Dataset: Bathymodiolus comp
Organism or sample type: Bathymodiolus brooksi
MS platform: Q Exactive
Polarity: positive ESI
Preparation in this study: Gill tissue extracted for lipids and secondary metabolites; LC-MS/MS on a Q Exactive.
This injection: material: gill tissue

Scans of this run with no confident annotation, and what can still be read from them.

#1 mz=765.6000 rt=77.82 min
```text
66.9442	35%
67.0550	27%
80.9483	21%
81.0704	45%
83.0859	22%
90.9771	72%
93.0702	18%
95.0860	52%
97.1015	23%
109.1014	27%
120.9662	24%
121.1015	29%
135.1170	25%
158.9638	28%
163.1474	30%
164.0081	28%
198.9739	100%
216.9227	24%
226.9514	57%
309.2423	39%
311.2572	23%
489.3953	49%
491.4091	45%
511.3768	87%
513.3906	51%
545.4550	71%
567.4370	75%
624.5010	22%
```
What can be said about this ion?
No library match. No formula scored well. Fragments with one fitting formula: 135.1170 C10H15+, 121.1015 C9H13+, 109.1014 C8H13+, 97.1015 C7H13+, 95.0860 C7H11+, 93.0702 C7H9+, 83.0859 C6H11+, 81.0704 C6H9+.

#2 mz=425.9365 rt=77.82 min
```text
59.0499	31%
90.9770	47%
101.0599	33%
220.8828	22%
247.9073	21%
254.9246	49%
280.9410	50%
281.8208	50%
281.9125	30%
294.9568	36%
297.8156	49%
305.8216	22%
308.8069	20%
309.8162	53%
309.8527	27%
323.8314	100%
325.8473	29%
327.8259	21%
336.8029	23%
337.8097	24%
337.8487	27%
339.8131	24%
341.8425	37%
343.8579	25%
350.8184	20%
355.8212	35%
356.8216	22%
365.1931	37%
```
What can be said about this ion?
Reads as inorganic or metal-containing ion.

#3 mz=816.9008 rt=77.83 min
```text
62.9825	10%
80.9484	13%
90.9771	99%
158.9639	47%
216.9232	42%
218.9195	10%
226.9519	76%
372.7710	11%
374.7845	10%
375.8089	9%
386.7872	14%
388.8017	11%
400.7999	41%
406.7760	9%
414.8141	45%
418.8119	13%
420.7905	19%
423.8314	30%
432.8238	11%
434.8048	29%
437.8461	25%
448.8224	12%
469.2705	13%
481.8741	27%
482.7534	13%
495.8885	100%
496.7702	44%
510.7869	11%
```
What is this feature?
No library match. No formula scored well.

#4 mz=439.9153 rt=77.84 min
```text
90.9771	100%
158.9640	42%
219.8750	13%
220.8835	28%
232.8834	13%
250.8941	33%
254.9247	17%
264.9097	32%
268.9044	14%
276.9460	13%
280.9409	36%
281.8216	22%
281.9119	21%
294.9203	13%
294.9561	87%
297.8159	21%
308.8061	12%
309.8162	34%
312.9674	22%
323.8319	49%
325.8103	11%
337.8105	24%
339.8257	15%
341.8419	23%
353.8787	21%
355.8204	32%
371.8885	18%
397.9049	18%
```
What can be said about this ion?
Reads as inorganic or metal-containing ion.

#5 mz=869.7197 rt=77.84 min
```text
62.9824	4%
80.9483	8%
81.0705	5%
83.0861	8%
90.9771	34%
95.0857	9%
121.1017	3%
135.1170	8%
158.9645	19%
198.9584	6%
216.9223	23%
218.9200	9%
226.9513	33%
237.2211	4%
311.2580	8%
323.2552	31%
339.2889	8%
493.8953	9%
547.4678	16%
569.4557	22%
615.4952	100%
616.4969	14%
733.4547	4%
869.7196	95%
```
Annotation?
Best ion formula, uncertain: C53H98NaO7+. This ion alone may not settle the call.

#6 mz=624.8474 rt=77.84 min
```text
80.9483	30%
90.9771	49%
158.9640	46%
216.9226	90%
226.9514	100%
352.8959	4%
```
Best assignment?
Reads as inorganic or metal-containing ion.

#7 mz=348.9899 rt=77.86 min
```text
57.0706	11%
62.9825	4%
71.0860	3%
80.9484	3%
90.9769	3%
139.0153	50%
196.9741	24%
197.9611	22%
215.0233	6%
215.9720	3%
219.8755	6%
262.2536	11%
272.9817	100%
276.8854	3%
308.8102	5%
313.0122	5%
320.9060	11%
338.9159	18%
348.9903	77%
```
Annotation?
[M+Na]+ of C9H18Cl3O4P; best candidate, uncertain: Tris(1-chloro-2-propyl)phosphate, CC(CCl)OP(=O)(OC(C)CCl)OC(C)CCl.

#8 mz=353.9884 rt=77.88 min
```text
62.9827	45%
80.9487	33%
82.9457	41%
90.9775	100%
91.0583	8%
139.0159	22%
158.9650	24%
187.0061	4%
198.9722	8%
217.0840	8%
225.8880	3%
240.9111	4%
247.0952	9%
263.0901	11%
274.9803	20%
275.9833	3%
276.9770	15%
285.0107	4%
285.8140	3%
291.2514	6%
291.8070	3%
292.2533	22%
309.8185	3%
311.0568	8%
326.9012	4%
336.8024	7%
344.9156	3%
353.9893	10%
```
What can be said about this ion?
Reads as inorganic or metal-containing ion.

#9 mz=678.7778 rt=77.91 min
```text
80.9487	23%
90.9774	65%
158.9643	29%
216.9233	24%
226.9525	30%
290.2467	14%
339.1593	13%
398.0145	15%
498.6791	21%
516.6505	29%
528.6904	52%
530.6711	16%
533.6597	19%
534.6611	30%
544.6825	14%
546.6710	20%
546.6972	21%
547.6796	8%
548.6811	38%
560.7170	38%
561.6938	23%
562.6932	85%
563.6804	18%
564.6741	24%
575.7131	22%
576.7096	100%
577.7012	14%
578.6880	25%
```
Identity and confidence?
Reads as inorganic or metal-containing ion.

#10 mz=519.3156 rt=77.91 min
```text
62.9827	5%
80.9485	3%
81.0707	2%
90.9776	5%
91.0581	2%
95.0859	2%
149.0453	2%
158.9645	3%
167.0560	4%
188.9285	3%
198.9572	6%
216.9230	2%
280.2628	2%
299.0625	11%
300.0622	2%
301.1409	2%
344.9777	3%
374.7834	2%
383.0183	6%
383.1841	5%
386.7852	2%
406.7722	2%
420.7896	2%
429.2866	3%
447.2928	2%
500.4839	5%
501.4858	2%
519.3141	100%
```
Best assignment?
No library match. No formula scored well. Fragments with one fitting formula: 95.0859 C7H11+, 81.0707 C6H9+.

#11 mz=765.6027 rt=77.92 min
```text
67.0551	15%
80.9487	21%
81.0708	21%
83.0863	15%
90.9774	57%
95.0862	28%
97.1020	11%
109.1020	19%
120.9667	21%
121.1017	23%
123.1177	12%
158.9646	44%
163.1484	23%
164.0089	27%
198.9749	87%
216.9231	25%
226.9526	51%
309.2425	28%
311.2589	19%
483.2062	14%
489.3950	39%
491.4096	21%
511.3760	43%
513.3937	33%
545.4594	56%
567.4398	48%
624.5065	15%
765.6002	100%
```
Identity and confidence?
Best ion formula, uncertain: C47H82NaO6+.
Peaks:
  m/z 67.0551 C5H7+
  m/z 81.0708 C6H9+
  m/z 83.0863 C6H11+
  m/z 95.0862 C7H11+
  m/z 97.1020 C7H13+
  m/z 109.1020 C8H13+
  m/z 121.1017 C9H13+
  m/z 123.1177 C9H15+
  m/z 163.1484 C12H19+
  m/z 164.0089 C6H5NaO4+•
  m/z 309.2425 C19H33O3+
  m/z 311.2589 C19H35O3+
  m/z 489.3950 C31H53O4+
  m/z 511.3760 C31H52NaO4+
  m/z 545.4594 C35H61O4+
  m/z 567.4398 C35H60NaO4+
  m/z 765.6002 C47H82NaO6+ (precursor)

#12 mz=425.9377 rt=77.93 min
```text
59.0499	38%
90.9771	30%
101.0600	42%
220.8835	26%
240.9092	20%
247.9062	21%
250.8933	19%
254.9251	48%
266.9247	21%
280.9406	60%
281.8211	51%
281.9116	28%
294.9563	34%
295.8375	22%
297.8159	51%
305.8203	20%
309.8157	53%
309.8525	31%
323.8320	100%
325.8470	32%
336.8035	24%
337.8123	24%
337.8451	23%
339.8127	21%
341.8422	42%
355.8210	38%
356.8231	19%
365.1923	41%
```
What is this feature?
Reads as inorganic or metal-containing ion.

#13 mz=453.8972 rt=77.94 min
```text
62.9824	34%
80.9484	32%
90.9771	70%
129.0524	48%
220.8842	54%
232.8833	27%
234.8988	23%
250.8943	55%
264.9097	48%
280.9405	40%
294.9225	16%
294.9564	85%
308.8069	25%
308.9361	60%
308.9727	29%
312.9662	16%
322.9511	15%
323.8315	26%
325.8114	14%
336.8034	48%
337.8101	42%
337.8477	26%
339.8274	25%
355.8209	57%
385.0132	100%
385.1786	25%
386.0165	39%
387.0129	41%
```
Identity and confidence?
Reads as inorganic or metal-containing ion.

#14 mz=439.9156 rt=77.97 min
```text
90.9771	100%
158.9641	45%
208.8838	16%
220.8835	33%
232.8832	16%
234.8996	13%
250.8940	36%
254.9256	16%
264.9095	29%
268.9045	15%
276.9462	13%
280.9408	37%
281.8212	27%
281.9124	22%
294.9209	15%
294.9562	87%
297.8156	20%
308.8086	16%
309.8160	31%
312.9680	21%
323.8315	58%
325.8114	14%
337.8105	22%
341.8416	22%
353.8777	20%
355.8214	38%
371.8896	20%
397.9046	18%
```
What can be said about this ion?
Reads as inorganic or metal-containing ion.

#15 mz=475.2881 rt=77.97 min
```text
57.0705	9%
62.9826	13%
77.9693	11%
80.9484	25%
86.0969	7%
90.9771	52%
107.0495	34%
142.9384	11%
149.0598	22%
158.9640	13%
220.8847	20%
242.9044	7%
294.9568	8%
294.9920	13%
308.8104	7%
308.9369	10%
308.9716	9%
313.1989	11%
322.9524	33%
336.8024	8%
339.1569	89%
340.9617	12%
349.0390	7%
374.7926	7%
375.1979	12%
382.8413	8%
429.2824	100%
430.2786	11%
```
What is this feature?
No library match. No formula scored well. Fragments with one fitting formula: 107.0495 C7H7O+, 86.0969 C5H12N+, 57.0705 C4H9+.

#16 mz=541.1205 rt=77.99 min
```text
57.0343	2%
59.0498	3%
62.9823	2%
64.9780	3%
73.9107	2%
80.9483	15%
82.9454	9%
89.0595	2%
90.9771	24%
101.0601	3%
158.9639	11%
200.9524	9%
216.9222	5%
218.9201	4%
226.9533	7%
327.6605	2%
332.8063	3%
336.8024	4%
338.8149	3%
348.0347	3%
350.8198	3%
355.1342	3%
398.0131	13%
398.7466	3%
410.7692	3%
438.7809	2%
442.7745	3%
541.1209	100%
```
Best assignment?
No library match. No formula scored well. Fragments with one fitting formula: 101.0601 C5H9O2+, 89.0595 C4H9O2+, 59.0498 C3H7O+.

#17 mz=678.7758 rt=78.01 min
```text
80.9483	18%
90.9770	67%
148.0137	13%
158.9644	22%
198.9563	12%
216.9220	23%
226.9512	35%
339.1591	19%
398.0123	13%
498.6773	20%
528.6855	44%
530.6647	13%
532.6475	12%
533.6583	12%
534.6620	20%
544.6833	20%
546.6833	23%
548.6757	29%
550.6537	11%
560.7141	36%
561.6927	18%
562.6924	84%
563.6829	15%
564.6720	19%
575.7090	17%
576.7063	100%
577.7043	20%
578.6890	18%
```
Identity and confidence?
Reads as inorganic or metal-containing ion.

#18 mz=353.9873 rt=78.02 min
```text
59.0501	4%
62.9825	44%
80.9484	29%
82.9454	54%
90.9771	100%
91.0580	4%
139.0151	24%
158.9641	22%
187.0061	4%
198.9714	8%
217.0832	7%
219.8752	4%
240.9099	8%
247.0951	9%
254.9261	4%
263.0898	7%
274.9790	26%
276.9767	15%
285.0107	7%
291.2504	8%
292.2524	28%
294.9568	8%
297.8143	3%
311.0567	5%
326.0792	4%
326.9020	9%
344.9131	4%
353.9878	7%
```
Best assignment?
Reads as inorganic or metal-containing ion.

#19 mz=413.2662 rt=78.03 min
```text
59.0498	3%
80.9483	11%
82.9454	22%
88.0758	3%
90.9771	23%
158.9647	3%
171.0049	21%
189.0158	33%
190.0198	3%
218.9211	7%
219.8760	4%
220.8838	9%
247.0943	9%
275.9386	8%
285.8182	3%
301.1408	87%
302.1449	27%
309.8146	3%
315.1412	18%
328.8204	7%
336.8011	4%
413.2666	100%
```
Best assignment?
[M+Na]+ of C24H38O4; a weak lead is Diisooctyl phthalate, CC(C)CCCCCOC(=O)c1ccccc1C(=O)OCCCCCC(C)C or something close to it. Class: Benzene and substituted derivatives.
Peaks:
  m/z 189.0158 C8H6NaO4+
  m/z 247.0943 C12H16NaO4+
  m/z 301.1408 C16H22NaO4+
  m/z 413.2666 C24H38NaO4+ (precursor)
Candidates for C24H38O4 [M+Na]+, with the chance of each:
  Diisooctyl phthalate, CC(C)CCCCCOC(=O)c1ccccc1C(=O)OCCCCCC(C)C 0.28
  Dioctyl Phthalate, CCCCCCCCOC(=O)c1ccccc1C(=O)OCCCCCCCC 0.20
  CCCCCCC(C)OC(=O)c1ccccc1C(=O)OC(C)CCCCCC 0.04
  2-O-(2-ethylhexyl) 1-O-octyl benzene-1,2-dicarboxylate, CCCCCCCCOC(=O)c1ccccc1C(=O)OCC(CC)CCCC 0.04
  not listed 0.44
